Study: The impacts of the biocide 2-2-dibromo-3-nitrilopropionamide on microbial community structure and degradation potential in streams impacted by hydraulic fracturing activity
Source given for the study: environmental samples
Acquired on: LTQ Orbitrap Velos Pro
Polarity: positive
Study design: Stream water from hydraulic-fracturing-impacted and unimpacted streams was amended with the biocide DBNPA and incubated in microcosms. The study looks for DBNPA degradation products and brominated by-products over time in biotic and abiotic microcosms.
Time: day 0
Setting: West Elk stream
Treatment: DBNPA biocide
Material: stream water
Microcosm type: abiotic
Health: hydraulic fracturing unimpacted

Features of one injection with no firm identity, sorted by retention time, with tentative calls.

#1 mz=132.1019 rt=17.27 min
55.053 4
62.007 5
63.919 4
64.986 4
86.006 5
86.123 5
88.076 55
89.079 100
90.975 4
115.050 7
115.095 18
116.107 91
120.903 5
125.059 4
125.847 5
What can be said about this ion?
Likely formula C6H13NO2 ([M+H]+, ion C6H14NO2+).

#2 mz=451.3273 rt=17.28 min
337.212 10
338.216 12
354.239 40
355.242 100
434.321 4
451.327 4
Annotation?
Best ion formula, uncertain: C24H43N4O4+. Some main peaks are unassigned, so the spectrum may be mixed.

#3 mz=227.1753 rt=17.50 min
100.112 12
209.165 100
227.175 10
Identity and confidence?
Likely formula C12H22N2O2 ([M+H]+, ion C12H23N2O2+).
Peaks:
  227.175 C12H23N2O2+ (precursor)
  209.165 C12H21N2O+ loss of H2O
  100.112 C6H14N+
Candidates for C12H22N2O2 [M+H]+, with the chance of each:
  1,8-diazacyclotetradecane-2,7-dione, O=C1CCCCC(=O)NCCCCCCN1, p=12%
  other, p=88%

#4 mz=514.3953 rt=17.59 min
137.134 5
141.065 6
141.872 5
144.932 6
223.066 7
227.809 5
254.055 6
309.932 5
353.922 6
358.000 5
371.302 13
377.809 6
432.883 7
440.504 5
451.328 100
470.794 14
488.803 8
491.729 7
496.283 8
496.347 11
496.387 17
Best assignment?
Neutral losses: H2O to 496.387. No formula scored well. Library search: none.

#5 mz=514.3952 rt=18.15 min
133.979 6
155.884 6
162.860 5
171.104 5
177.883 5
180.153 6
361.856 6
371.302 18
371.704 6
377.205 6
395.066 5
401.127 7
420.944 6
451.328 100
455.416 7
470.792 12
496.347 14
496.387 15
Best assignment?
Neutral losses: H2O to 496.387. No formula scored well. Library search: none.

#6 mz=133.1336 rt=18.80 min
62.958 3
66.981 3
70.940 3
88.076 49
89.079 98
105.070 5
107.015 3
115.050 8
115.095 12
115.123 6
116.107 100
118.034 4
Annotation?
Likely formula C6H16N2O ([M+H]+, ion C6H17N2O+). Likely class: Organonitrogen compounds.
Peaks:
  116.107 C6H14NO+ loss of NH3
  115.123 C6H15N2+ loss of H2O
  88.076 C4H10NO+ loss of C2H7N

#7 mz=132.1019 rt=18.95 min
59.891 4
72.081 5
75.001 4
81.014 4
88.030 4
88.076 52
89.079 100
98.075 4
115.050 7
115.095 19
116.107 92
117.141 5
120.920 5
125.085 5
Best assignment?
Likely formula C6H13NO2 ([M+H]+, ion C6H14NO2+).

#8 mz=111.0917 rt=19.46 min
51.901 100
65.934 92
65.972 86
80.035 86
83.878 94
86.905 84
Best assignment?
Best ion formula, uncertain: C6H11N2+. Some main peaks are unassigned, so the spectrum may be mixed.

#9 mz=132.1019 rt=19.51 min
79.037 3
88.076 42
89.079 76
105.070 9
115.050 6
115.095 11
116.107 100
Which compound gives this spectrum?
Likely formula C6H13NO2 ([M+H]+, ion C6H14NO2+).

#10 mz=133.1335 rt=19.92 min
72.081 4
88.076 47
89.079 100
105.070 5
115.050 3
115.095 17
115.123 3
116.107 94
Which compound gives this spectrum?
Likely formula C6H16N2O ([M+H]+, ion C6H17N2O+). Likely class: Organonitrogen compounds.
Peaks:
  116.107 C6H14NO+ loss of NH3
  88.076 C4H10NO+ loss of C2H7N
  72.081 C4H10N+ loss of C2H7NO

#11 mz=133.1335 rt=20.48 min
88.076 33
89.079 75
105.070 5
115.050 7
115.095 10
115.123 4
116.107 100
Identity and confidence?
Likely formula C6H16N2O ([M+H]+, ion C6H17N2O+). Likely class: Organonitrogen compounds.
Peaks:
  116.107 C6H14NO+ loss of NH3
  88.076 C4H10NO+ loss of C2H7N

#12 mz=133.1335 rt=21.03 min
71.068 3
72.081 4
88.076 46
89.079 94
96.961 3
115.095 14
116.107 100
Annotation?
Likely formula C6H16N2O ([M+H]+, ion C6H17N2O+). Likely class: Organonitrogen compounds.
Peaks:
  116.107 C6H14NO+ loss of NH3
  88.076 C4H10NO+ loss of C2H7N

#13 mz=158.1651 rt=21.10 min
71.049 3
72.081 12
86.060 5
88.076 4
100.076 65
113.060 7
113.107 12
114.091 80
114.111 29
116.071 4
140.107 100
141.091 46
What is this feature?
Best ion formula, uncertain: C8H20N3+. This ion alone may not settle the call. Some main peaks are unassigned, so the spectrum may be mixed.

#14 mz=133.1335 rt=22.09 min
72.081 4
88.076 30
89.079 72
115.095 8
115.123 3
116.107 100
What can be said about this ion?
Likely formula C6H16N2O ([M+H]+, ion C6H17N2O+). Likely class: Organonitrogen compounds.
Peaks:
  116.107 C6H14NO+ loss of NH3
  88.076 C4H10NO+ loss of C2H7N

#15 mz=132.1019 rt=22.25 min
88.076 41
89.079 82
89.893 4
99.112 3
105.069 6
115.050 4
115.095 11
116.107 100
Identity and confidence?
Likely formula C6H13NO2 ([M+H]+, ion C6H14NO2+).

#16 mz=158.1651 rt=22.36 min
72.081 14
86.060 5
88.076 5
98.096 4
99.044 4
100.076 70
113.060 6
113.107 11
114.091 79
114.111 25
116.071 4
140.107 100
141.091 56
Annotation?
Best ion formula, uncertain: C8H20N3+. This spectrum alone may not be enough to confirm it. Some main peaks are unassigned, so the spectrum may be mixed.
